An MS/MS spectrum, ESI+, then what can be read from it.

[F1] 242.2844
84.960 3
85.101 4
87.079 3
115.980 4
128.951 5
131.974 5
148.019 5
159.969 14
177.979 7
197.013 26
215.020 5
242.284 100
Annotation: The ion is C16H36N+. Retention time: 369 s.

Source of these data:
Mass spectrometer: Q Exactive
Run type: blank
Study: ONR RatStudy
Keywords: Sleep Deprivation
